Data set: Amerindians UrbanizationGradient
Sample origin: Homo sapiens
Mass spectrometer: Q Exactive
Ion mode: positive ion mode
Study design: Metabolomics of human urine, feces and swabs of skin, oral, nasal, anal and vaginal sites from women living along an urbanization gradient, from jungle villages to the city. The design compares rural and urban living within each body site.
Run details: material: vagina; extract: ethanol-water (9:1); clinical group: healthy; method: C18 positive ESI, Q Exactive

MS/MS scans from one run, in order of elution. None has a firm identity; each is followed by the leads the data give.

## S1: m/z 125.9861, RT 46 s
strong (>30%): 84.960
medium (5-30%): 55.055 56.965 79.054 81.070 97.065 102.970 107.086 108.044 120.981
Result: Reads as calcium adduct ion (CaC3H4NO2+).

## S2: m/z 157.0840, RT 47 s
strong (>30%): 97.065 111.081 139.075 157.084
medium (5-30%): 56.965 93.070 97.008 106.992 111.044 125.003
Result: Ion formula probably C6H14NaO3+. This scan alone may not settle the call.

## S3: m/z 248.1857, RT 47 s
strong (>30%): 86.097 88.039 116.071 132.102 141.102 166.086 167.107 [C10H15O2+ loss of C2H11NO2] 185.117 [C10H17O3+ loss of C2H9NO] 201.124
medium (5-30%): 104.053
Result: Ion formula probably C12H26NO4+.

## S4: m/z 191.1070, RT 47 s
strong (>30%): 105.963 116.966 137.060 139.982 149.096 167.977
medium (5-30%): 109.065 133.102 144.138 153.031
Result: Composition C12H15O2+; not identified further. This scan alone may not settle the call. Some main peaks are unassigned, so the spectrum may be mixed.

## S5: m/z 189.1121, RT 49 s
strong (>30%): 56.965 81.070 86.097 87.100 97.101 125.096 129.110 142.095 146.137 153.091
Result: Neutral losses: 2 H2O to 153.091. By mass alone: 97.101 C7H13+, 86.097 C5H12N+, 81.070 C6H9+. Often a marker: 86.097 (leucine or isoleucine immonium); isomers are possible.

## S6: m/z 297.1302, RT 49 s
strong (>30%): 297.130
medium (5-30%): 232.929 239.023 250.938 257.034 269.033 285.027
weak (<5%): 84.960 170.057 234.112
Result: Likely inorganic or metal-containing ion. This scan alone may not settle the call.

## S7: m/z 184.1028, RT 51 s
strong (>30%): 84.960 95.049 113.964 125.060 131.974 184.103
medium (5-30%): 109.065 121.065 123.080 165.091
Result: No annotation.

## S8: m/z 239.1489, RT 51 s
strong (>30%): 89.060 [C4H9O2+ (piece *CCOCCO)] 133.086
medium (5-30%): 239.148 [precursor]
weak (<5%): 95.049 [C6H7O+] 221.080
Result: Likely pentaethylene glycol, OCCOCCOCCOCCOCCO (C10H22O6, [M+H]+). Class: Organooxygen compounds.
Structure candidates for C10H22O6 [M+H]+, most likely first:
  pentaethylene glycol, OCCOCCOCCOCCOCCO, p=0.86
  other, p=0.14

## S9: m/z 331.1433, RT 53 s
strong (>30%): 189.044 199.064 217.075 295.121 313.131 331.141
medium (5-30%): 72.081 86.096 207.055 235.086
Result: Likely metal adduct ion.

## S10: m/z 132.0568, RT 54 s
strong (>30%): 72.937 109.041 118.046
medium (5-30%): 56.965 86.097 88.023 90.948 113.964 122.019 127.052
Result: Unassigned.

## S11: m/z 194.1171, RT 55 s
strong (>30%): 135.044 [C8H7O2+ loss of C3H9N] 194.118 [precursor]
medium (5-30%): 58.066 [C3H8N+] 95.049 [C6H7O+ loss of C5H9NO] 107.086 [C8H11+ loss of C3H5NO2] 118.046 133.101 135.080 165.055 176.107 [C11H14NO+ loss of H2O]
Result: Ion C11H16NO2+, likely [M+H]+ of C11H15NO2; structure open.

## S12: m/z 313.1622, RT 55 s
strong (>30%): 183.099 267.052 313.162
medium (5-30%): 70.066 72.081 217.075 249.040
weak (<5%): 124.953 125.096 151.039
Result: By mass alone: 72.081 C4H10N+, 70.066 C4H8N+.

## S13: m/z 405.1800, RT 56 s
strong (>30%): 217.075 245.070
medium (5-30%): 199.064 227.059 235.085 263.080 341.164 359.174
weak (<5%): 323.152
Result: Ranked ion formulas (unconfirmed): C16H29N4O6S+ (96% of fragment height).

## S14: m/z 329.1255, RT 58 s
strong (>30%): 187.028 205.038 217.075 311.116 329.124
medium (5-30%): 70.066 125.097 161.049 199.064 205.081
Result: Ranked ion formulas (unconfirmed): C15H22ClN2O4+ (73% of fragment height). Neutral losses: H2O to 311.116. By mass alone: 70.066 C4H8N+.

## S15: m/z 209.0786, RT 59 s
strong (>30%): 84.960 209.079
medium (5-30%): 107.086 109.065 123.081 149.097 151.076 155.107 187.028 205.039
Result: By mass alone: 109.065 C7H9O+, 107.086 C8H11+.

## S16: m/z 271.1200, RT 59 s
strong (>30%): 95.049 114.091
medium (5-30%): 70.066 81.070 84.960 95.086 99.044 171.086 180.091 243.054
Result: Ranked ion formulas (unconfirmed): C13H20ClN2O2+ (76% of fragment height). By mass alone: 99.044 C5H7O2+, 95.086 C7H11+, 95.049 C6H7O+, 81.070 C6H9+, 70.066 C4H8N+. Often a marker: 70.066 (proline immonium); isomers are possible.

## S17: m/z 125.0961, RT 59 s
strong (>30%): 55.055 [C4H7+ loss of C4H6O] 83.049 [C5H7O+ loss of C3H6] 84.960 107.086 [C8H11+ loss of H2O] 125.096
medium (5-30%): 69.034 [C4H5O+ loss of C4H8] 79.054 [C6H7+ loss of C2H6O] 81.070 [C6H9+ loss of C2H4O] 83.086 [C6H11+ loss of C2H2O] 97.065 [C6H9O+ loss of C2H4]
Result: Ion formula probably C8H13O+. Possibly formed in the source.

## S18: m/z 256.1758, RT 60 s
strong (>30%): 89.060 [C4H9O2+ (piece *CCOCCO)] 133.086 239.149 [C10H23O6+ loss of NH3]
medium (5-30%): 140.068 151.097 [C6H15O4+ (piece *OCCOCCOCCO)] 177.112 [C8H17O4+ (piece *CCOCCOCCOCCO)] 187.028 205.039 215.037
weak (<5%): 107.070 [C4H11O3+ (piece *OCCOCCO)]
Result: Likely pentaethylene glycol, OCCOCCOCCOCCOCCO (C10H22O6, [M+NH4]+). Class: Organooxygen compounds.
Structure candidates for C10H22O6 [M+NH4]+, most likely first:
  pentaethylene glycol, OCCOCCOCCOCCOCCO, p=0.88
  other, p=0.12

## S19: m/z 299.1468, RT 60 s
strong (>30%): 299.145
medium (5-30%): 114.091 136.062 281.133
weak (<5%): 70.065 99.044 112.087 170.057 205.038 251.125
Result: By mass alone: 112.087 C5H10N3+, 70.065 C4H8N+. Often a marker: 70.065 (proline immonium); isomers are possible.

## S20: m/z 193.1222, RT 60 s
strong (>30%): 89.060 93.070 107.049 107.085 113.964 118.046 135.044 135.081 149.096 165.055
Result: By mass alone: 107.085 C8H11+, 93.070 C7H9+, 89.060 C4H9O2+. Often a marker: 89.060 (polyethylene glycol unit); isomers are possible.

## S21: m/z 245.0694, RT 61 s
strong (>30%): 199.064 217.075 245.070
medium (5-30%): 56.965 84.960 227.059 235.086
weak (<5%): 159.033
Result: Likely metal adduct ion.

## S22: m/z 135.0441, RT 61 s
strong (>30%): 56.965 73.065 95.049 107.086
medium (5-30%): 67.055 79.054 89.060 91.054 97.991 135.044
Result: Ion formula probably C8H7O2+. Some main peaks are unassigned, so the spectrum may be mixed.

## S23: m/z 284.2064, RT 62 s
strong (>30%): 89.060 [C4H9O2+] 133.086 239.149 [C10H23O6+ loss of C2H7N]
medium (5-30%): 95.086 [C7H11+] 151.097 [C6H15O4+] 177.113 215.059 233.070 243.054 267.157
Result: Ion C12H30NO6+, likely [M+NH4]+ of C12H26O6; structure open. Class: Organooxygen compounds.
Structure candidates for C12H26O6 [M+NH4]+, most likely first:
  3,6,9,12,15-Pentaoxaheptadecan-1-ol, CCOCCOCCOCCOCCOCCO, p=0.30
  other, p=0.70

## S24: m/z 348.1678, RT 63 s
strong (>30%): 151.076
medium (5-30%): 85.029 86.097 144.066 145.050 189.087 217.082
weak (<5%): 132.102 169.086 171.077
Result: By mass alone: 144.066 C6H10NO3+, 86.097 C5H12N+, 85.029 C4H5O2+.

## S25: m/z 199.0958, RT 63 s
strong (>30%): 74.097 93.070 [C7H9+] 95.049 [C6H7O+] 99.080 [C6H11O+] 128.951 135.081 139.075 [C8H11O2+ loss of C2H4O2] 140.047 [C7H8O3+•] 153.091 [C9H13O2+ loss of CH2O2] 181.086 [C10H13O3+ loss of H2O]
Result: Ion C10H15O4+, likely [M+H]+ of C10H14O4; structure open. This scan alone may not settle the call.
Structure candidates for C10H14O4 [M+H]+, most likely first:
  1-(2-methyl-5-oxooxolan-2-yl)pentane-1,4-dione, CC(=O)CCC(=O)C1(C)CCC(=O)O1, p=0.16
  CC1C2OC3(C)CC(=O)C1CC3(O)O2, p=0.04
  decane-2,3,8,9-tetrone, CC(=O)C(=O)CCCCC(=O)C(C)=O, p=0.03
  2-(3-carboxy-2-hydroxypropyl)-3-methyl-2-cyclopentenone, CC1=C(CC(O)CC(=O)O)C(=O)CC1, p=0.03
  other, p=0.74

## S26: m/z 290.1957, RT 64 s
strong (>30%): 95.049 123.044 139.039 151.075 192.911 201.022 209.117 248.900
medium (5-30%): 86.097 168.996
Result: By mass alone: 86.097 C5H12N+. Often a marker: 86.097 (leucine or isoleucine immonium); isomers are possible.

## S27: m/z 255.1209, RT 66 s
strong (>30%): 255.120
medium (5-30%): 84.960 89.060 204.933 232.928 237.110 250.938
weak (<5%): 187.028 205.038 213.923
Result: Neutral losses: H2O to 237.110. By mass alone: 89.060 C4H9O2+. Often a marker: 89.060 (polyethylene glycol unit); isomers are possible.

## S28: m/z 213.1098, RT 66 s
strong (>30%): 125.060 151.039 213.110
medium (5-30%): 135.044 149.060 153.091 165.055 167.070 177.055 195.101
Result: Ion formula probably C9H18NaO4+. The call may need more than this one scan.

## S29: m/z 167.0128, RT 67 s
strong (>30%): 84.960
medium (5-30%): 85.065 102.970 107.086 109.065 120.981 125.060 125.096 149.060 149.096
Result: Reads as calcium adduct ion (CaC5H7N2O2+).

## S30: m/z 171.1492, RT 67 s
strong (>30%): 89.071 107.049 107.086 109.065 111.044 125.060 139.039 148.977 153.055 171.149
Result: Ion formula probably C9H19N2O+. This scan alone may not settle the call. Some main peaks are unassigned, so the spectrum may be mixed.

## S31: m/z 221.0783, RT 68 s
strong (>30%): 90.977 221.078 [precursor]
medium (5-30%): 81.070 [C6H9+] 95.085 [C7H11+] 111.044 [C6H7O2+] 119.049 [C8H7O+] 123.042 [C5H8NaO2+ loss of C5H6O2] 143.070 [C7H11O3+ loss of C3H3NaO] 167.106 175.027
Result: Ion formula probably C10H14NaO4+. The call may need more than this one scan.
Structure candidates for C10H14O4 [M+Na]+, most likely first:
  Guaifenesin, COc1ccccc1OCC(O)CO, p=0.11
  other, p=0.89

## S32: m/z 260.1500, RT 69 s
strong (>30%): 86.097 95.049 [C6H7O+] 121.065 [C8H9O+] 132.102 143.107 [C8H15O2+] 207.102 [C12H15O3+ loss of 2 H2O + NH3] 215.059 233.070
medium (5-30%): 173.049 225.112 [C12H17O4+ loss of H2O + NH3]
Result: Ion formula probably C12H22NO5+. This scan alone may not settle the call.

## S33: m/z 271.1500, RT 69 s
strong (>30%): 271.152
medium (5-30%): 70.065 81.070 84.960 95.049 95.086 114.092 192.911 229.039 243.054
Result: By mass alone: 95.086 C7H11+, 81.070 C6H9+, 70.065 C4H8N+. Often a marker: 70.065 (proline immonium); isomers are possible.

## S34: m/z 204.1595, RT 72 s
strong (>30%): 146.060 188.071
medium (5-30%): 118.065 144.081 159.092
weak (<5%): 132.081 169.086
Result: Composition C10H22NO3+; not identified further. This scan alone may not settle the call. Some main peaks are unassigned, so the spectrum may be mixed.
